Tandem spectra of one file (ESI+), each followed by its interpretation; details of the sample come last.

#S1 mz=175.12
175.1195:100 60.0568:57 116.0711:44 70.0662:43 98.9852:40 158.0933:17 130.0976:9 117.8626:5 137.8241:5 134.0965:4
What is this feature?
Fragments with one fitting formula: 130.0976 C5H12N3O+, 116.0711 C5H10NO2+. tR 16.5 min.

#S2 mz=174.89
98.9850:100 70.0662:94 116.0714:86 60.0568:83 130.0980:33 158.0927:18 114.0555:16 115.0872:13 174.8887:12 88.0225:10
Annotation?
Unassigned. tR 16.6 min.

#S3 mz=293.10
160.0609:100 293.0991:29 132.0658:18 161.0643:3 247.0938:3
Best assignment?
Fragments with one fitting formula: 132.0658 C5H10NO3+. tR 16.7 min.

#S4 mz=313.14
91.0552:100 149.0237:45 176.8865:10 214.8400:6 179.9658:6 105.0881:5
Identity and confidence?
Fragments with one fitting formula: 91.0552 C7H7+. tR 16.7 min.

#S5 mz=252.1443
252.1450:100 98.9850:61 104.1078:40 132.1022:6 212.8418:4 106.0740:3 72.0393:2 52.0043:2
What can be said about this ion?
Fragments with one fitting formula: 132.1022 C6H14NO2+, 104.1078 C5H14NO+. tR 16.7 min.

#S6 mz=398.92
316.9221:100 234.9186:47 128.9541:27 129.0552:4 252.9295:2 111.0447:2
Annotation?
Likely inorganic or metal-containing ion. tR 17.2 min.

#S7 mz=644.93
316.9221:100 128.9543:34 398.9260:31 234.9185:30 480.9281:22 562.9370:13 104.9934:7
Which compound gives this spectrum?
Likely inorganic or metal-containing ion. tR 17.3 min.

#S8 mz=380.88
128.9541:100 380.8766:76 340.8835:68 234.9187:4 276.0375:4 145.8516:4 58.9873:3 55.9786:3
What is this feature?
Likely inorganic or metal-containing ion. tR 17.5 min.

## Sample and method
Sample origin: Sphingomonas_sp
MS platform: Q Exactive
Preparation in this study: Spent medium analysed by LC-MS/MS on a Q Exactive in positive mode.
Sample metadata: strain: URHD0057; method: Q Exactive, positive mode, LC-MS/MS; material: spent medium; treatment: bacterial isolate incubation in plant exudates
Study: Avena isolates exudates uptake
Accession: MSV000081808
